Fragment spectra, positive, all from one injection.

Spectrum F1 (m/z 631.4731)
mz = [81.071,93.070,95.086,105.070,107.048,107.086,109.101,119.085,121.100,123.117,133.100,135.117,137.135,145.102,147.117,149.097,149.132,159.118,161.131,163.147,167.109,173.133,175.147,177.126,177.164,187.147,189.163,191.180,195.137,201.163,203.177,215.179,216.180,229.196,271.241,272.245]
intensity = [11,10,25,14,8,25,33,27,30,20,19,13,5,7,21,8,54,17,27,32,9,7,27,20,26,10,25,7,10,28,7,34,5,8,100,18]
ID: Small ions: 173.133 C13H17+, 149.097 C10H13O+, 147.117 C11H15+, 119.085 C9H11+, 109.101 C8H13+, 107.086 C8H11+, 105.070 C8H9+, 95.086 C7H11+, 93.070 C7H9+, 81.071 C6H9+. Elutes at 1146 s.

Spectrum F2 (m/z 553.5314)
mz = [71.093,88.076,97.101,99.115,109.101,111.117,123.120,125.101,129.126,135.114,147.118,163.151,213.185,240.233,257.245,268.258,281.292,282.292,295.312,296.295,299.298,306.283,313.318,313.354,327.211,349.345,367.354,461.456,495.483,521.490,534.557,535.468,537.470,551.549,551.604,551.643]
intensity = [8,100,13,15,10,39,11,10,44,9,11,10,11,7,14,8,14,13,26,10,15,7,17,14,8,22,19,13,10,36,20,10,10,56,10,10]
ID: Best ion formula, uncertain: C34H69N2O3+. Another ion of the same compound would help confirm this. Elutes at 1148 s.
Peak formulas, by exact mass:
349.345 = C24H45O+
296.295 = C19H38NO+
295.312 = C19H39N2+
240.233 = C15H30NO+
213.185 = C13H25O2+
147.118 = C11H15+
129.126 = C8H17O+
111.117 = C8H15+
109.101 = C8H13+
97.101 = C7H13+
88.076 = C4H10NO+

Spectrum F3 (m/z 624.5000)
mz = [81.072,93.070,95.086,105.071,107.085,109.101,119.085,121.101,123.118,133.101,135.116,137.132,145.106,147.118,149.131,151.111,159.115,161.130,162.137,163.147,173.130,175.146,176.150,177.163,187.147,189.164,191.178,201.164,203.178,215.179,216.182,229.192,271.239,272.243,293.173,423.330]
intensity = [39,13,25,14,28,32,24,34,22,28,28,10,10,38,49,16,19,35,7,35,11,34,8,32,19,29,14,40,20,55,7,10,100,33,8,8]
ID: C40H66NO4+; most likely C40H62O4 as [M+NH4]+. No structure assigned. Likely class: Prenol lipids. Elutes at 1170 s.
Peak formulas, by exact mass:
293.173 = C17H25O4+
215.179 = C16H23+
203.178 = C15H23+
201.164 = C15H21+
191.178 = C14H23+
189.164 = C14H21+
187.147 = C14H19+
177.163 = C13H21+
151.111 = C10H15O+
147.118 = C11H15+
137.132 = C10H17+
133.101 = C10H13+
119.085 = C9H11+
109.101 = C8H13+
107.085 = C8H11+
105.071 = C8H9+
95.086 = C7H11+
93.070 = C7H9+

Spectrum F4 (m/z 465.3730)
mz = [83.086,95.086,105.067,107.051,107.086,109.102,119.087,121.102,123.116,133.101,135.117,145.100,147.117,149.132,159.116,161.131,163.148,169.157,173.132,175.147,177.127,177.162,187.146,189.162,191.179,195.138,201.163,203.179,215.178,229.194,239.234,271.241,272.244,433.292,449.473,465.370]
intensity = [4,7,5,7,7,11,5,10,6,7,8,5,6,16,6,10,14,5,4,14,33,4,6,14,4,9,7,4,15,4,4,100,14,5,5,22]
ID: Best ion formula, uncertain: C32H49O2+. Elutes at 1148 s.
Peak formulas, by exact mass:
465.370 = precursor
271.241 = C20H31+
203.179 = C15H23+
201.163 = C15H21+
195.138 = C12H19O2+
191.179 = C14H23+
189.162 = C14H21+
177.127 = C12H17O+
175.147 = C13H19+
169.157 = C11H21O+
159.116 = C12H15+
147.117 = C11H15+
145.100 = C11H13+
133.101 = C10H13+
109.102 = C8H13+
107.086 = C8H11+
95.086 = C7H11+

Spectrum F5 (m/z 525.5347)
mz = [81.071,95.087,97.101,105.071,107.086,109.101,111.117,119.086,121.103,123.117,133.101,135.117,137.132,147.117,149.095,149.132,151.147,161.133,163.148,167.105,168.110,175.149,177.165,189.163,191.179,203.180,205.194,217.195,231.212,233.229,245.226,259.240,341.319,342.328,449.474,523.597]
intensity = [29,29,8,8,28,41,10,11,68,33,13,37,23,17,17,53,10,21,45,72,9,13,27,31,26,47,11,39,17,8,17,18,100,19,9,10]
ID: The ion is C33H69N2O2+. Another ion of the same compound would help confirm this. Elutes at 1140 s.
Peak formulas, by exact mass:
449.474 = C31H61O+ loss of C2H8N2O
245.226 = C18H29+
231.212 = C17H27+
217.195 = C16H25+
205.194 = C15H25+
203.180 = C15H23+
191.179 = C14H23+
189.163 = C14H21+
167.105 = C10H15O2+
161.133 = C12H17+
151.147 = C11H19+
147.117 = C11H15+
137.132 = C10H17+
133.101 = C10H13+
119.086 = C9H11+
111.117 = C8H15+
109.101 = C8H13+
107.086 = C8H11+
97.101 = C7H13+

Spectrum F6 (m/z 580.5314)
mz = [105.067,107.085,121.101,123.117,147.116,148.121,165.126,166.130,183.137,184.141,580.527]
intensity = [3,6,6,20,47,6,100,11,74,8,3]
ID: Best ion formula, uncertain: C36H70NO4+. Elutes at 1174 s.
Peak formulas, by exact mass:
580.527 = precursor
183.137 = C11H19O2+
165.126 = C11H17O+
147.116 = C11H15+
107.085 = C8H11+

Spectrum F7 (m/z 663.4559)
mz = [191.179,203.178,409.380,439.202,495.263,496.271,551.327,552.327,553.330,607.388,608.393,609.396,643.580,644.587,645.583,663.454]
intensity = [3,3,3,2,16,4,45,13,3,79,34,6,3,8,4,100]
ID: Likely Tris(2,4-di-tert-butylphenyl)phosphate, CC(C)(C)c1ccc(OP(=O)(Oc2ccc(C(C)(C)C)cc2C(C)(C)C)Oc2ccc(C(C)(C)C)cc2C(C)(C)C)c(C(C)(C)C)c1 (C42H63O4P, [M+H]+). Likely class: Organic phosphoric acids and derivatives. Elutes at 1156 s.
Structure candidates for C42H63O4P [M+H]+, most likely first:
Tris(2,4-di-tert-butylphenyl)phosphate, CC(C)(C)c1ccc(OP(=O)(Oc2ccc(C(C)(C)C)cc2C(C)(C)C)Oc2ccc(C(C)(C)C)cc2C(C)(C)C)c(C(C)(C)C)c1: 0.87
not listed: 0.13
Peak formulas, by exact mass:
663.454 = precursor
607.388 = C38H56O4P+ loss of C4H8
551.327 = C34H48O4P+
495.263 = C30H40O4P+
409.380 = C30H49+

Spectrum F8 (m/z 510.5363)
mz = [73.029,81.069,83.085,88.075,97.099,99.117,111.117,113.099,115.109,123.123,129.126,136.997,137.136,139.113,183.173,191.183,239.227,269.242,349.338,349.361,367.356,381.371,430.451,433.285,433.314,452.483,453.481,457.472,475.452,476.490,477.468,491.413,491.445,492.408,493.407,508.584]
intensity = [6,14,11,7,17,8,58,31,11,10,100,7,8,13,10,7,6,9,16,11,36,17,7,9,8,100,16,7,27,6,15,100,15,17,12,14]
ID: Small ions: 111.117 C8H15+, 99.117 C7H15+, 88.075 C4H10NO+, 83.085 C6H11+, 81.069 C6H9+, 73.029 C3H5O2+. Elutes at 1153 s.

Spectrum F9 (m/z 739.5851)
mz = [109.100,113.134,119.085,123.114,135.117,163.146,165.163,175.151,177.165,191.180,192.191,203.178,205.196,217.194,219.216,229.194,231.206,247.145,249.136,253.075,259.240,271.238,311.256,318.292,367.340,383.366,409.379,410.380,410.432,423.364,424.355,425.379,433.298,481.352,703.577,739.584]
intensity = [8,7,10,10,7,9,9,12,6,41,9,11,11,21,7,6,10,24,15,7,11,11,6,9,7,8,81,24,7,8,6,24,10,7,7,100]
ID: Small ions: 119.085 C9H11+. Elutes at 1136 s.

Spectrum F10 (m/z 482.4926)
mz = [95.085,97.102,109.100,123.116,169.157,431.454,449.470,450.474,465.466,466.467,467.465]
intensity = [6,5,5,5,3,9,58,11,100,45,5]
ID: C31H64NO2+; most likely C31H60O2 as [M+NH4]+. No structure assigned. Elutes at 1153 s.

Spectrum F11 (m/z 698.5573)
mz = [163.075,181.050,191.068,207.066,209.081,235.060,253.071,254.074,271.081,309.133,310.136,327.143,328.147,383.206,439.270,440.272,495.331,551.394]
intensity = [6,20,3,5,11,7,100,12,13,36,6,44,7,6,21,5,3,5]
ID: C40H76NO8+; most likely C40H72O8 as [M+NH4]+. No structure assigned. Elutes at 1133 s.
Peak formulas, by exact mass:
383.206 = C20H31O7+
327.143 = C16H23O7+
309.133 = C16H21O6+
271.081 = C12H15O7+
253.071 = C12H13O6+
235.060 = C12H11O5+
209.081 = C11H13O4+
207.066 = C11H11O4+
181.050 = C9H9O4+
163.075 = C10H11O2+

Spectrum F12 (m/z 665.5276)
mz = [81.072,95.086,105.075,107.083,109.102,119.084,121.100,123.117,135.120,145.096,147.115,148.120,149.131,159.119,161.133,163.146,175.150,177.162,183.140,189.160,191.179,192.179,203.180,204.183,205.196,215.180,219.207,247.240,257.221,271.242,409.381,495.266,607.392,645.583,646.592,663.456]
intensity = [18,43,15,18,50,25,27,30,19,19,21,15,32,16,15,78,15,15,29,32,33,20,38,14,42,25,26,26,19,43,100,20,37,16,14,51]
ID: Small ions: 161.133 C12H17+, 145.096 C6H13N2O2+, 95.086 C7H11+. Elutes at 1169 s.

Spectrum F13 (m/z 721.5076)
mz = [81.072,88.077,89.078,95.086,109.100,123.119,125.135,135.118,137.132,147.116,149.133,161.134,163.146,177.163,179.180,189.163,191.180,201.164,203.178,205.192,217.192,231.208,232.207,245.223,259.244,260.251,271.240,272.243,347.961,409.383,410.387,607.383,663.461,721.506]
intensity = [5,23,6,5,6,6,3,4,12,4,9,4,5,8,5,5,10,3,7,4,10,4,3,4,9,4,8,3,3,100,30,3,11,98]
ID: Small ions: 137.132 C10H17+, 95.086 C7H11+. Elutes at 1167 s.

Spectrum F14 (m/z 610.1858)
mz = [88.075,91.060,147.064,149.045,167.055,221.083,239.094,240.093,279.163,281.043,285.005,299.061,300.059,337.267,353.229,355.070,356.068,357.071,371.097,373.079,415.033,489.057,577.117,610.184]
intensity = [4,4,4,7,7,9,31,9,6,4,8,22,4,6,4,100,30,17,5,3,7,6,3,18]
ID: Likely siloxane background ion. Elutes at 1135 s.

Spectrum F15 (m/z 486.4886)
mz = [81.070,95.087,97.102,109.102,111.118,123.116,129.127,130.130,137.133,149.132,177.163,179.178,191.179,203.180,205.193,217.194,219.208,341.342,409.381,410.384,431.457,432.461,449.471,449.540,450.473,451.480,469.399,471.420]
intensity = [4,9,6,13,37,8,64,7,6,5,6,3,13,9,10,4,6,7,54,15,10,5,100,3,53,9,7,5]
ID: Best ion formula, uncertain: C30H64NO3+. This scan alone may not settle the call. Elutes at 1147 s.

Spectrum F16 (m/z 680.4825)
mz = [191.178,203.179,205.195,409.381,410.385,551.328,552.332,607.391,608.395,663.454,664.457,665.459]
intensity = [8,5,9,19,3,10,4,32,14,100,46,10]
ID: Best ion formula, uncertain: C42H67NO4P+. Another ion of the same compound would help confirm this. Elutes at 1156 s.
Peak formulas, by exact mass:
663.454 = C42H64O4P+ loss of NH3
607.391 = C38H56O4P+ loss of C4H11N
551.328 = C34H48O4P+
409.381 = C30H49+
205.195 = C15H25+
203.179 = C15H23+
191.178 = C14H23+

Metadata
Source given for the study: eudicotyledons
MS platform: Maxis II q-TOF
Preparation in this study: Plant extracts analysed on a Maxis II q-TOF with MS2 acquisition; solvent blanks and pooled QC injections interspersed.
Material: stem
Data set: Various plant parts
